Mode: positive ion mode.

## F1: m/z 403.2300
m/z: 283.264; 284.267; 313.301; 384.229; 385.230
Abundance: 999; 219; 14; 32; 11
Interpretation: Ranked ion formulas (unconfirmed): C24H35O3S+ (score 0.37, explains 54%). Retention 29.8 min.

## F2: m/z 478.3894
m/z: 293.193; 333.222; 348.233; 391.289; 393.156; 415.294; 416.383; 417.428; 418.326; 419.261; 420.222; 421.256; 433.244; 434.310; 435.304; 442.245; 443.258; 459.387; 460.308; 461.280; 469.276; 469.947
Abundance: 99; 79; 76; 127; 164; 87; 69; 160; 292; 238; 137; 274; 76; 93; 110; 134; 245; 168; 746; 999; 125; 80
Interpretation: Tentative composition C29H52NO4+. Retention 29.9 min.

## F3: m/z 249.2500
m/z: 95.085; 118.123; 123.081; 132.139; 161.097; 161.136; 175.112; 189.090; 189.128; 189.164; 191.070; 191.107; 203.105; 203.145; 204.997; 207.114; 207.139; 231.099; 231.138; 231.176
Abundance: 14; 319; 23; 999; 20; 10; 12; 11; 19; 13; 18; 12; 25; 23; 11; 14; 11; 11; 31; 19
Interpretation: Not annotated. Retention 29.9 min.

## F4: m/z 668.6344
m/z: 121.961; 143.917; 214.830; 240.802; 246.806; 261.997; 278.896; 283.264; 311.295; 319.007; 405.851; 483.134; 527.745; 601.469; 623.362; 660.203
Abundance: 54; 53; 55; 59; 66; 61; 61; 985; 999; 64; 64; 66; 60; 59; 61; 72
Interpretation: Tentative composition C45H82NO2+. Estimated probability 0.71. Retention 29.3 min.
Assigned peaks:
  283.264: C18H35O2+
  311.295: C20H39O2+

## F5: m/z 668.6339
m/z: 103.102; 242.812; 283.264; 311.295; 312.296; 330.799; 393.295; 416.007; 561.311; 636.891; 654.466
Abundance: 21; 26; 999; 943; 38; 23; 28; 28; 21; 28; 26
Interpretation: Tentative composition C45H82NO2+. Estimated probability 0.59. Retention 29.5 min.
Assigned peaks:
  283.264: C18H35O2+
  311.295: C20H39O2+
Structure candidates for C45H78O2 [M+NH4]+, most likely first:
  CCCCCC=CCC=CCCCCCCCC(=O)OC1CCC2(C)C(CCC3C2CCC2(C)C(C(C)CCCC(C)C)CCC32)C1, p=0.28
  CCCCCCC=CCCCCCCCC(=O)OC1CCC2(C)C(=CCC3C2CCC2(C)C(C(C)CCC(CC)C(C)C)CCC32)C1, p=0.11
  CCCCCCCCCCCCCCCCC(=O)OC1CCC2(C)C(=CCC3C2CCC2(C)C(C(C)C=CC(C)C(C)C)CCC32)C1, p=0.06
  none of these, p=0.55

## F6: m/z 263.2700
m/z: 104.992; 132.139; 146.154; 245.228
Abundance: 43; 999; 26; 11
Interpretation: Tentative composition C14H35N2O2+. Estimated probability 0.74. Retention 29.1 min.
Assigned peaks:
  132.139: C7H18NO+ (loss of C7H17NO)

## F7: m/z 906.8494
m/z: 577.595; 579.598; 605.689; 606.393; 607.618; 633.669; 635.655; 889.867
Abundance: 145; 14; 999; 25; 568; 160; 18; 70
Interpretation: Tentative composition C57H112NO6+. This scan alone may not settle the call. Retention 29.6 min.

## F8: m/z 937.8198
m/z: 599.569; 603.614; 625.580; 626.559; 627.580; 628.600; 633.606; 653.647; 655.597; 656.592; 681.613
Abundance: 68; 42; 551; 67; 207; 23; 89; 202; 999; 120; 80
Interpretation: Ion formula C59H110NaO6+; adduct and structure open. This scan alone may not settle the call. Retention 29.5 min.

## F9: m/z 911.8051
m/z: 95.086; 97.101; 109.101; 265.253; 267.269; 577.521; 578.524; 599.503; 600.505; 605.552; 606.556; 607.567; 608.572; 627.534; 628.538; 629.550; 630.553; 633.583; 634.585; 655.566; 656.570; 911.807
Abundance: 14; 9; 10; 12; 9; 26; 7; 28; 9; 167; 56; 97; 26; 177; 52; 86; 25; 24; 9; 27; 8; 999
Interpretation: Ion C57H108NaO6+, likely [M+Na]+ of C57H108O6; structure open. Estimated probability 0.87. Retention 29.6 min.
Assigned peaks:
  95.086: C7H11+
  97.101: C7H13+
  109.101: C8H13+
  265.253: C18H33O+
  267.269: C18H35O+
  577.521: C37H69O4+
  599.503: C37H68NaO4+
  605.552: C39H73O4+
  627.534: C39H72NaO4+
  655.566: C41H76NaO4+
  911.807: C57H108NaO6+ precursor

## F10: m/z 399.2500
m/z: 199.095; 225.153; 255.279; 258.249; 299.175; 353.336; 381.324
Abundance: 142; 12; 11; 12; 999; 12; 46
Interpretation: Ion formula C18H40O7P+; adduct and structure open. This scan alone may not settle the call. Retention 29.2 min.

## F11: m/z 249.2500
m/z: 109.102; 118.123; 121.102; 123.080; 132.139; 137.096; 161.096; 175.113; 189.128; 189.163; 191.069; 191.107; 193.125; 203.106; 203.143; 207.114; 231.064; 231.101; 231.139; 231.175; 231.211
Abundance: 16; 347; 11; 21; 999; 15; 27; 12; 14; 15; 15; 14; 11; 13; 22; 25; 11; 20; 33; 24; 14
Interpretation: No annotation. Retention 29.7 min.

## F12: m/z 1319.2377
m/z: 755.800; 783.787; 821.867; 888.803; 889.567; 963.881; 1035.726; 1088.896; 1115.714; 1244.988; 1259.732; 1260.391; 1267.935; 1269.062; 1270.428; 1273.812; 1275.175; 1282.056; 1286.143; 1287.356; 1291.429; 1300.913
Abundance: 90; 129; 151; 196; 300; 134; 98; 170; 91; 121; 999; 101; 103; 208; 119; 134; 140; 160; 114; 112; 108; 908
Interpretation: Tentative composition C90H160NO4+. Another ion of the same compound would help confirm this. Retention 29.3 min.

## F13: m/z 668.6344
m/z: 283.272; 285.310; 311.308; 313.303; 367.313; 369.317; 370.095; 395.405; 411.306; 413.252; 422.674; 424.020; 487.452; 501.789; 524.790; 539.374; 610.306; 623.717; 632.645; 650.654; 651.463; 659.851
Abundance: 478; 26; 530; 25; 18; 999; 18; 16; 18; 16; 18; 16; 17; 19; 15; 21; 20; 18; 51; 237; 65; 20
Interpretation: Tentative composition C45H82NO2+. Retention 29.3 min.

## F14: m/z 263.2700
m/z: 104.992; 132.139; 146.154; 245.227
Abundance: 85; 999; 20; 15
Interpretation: Tentative composition C14H35N2O2+. Estimated probability 0.74. Retention 29.8 min.
Assigned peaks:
  132.139: C7H18NO+ (loss of C7H17NO)

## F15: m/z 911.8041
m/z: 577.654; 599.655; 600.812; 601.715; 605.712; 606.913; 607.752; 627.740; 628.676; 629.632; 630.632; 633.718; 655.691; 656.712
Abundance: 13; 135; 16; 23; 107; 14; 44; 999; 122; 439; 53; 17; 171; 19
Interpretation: Ion formula C57H108NaO6+; adduct and structure open. This scan alone may not settle the call. Retention 29.5 min.

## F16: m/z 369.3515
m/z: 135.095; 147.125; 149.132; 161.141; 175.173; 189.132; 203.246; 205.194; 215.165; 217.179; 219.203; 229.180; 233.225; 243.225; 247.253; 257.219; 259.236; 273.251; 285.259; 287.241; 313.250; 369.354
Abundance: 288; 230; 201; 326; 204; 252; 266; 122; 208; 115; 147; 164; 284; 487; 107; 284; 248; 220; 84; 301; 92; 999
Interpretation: Tentative composition C27H45+. This scan alone may not settle the call. Much of the strong signal is not assigned to this ion. Retention 29.4 min.

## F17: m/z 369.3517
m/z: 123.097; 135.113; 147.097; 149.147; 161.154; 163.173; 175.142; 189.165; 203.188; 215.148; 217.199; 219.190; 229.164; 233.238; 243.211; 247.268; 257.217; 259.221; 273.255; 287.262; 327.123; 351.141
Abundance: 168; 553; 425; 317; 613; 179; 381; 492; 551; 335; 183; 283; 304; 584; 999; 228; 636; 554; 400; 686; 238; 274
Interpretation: By mass alone: 161.154 C9H21O2+, 135.113 C5H15N2O2+. Retention 29.7 min.

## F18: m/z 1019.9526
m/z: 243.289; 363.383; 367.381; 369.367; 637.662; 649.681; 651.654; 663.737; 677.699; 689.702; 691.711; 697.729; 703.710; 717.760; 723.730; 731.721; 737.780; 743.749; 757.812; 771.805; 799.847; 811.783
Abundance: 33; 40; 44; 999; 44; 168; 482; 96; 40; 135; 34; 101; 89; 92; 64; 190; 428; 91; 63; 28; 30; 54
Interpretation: Tentative composition C72H123O2+. This scan alone may not settle the call. Much of the strong signal is not assigned to this ion. Retention 29.3 min.

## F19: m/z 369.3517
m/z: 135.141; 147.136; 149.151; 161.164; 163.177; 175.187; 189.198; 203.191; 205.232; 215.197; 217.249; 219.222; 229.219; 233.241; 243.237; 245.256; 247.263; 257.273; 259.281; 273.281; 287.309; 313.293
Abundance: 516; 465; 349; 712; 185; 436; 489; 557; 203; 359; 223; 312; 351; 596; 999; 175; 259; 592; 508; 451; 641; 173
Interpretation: Tentative composition C27H45+. This scan alone may not settle the call. Much of the strong signal is not assigned to this ion. Retention 29.3 min.

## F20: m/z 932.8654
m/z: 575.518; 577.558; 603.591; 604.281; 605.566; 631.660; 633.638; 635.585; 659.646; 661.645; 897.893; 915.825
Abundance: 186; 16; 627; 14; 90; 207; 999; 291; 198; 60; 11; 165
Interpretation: Ion formula C59H114NO6+; adduct and structure open. This scan alone may not settle the call. Retention 29.6 min.

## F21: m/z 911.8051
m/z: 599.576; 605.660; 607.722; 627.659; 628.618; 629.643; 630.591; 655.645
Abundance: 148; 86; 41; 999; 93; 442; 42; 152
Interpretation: Ion formula C57H108NaO6+; adduct and structure open. This scan alone may not settle the call. Retention 29.6 min.

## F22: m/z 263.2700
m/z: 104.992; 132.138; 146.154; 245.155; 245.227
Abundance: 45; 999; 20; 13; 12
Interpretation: Tentative composition C14H35N2O2+. Estimated probability 0.74. Retention 29.5 min.
Assigned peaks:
  132.138: C7H18NO+ (loss of C7H17NO)

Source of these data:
Organism or sample type: Homo sapiens
Mass spectrometer: LTQ Velos ETD
Preparation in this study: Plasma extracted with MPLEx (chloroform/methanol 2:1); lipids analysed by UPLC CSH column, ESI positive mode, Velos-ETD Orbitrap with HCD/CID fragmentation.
Method: LC-MS/MS lipidomics, positive mode
Material: blood plasma
Title: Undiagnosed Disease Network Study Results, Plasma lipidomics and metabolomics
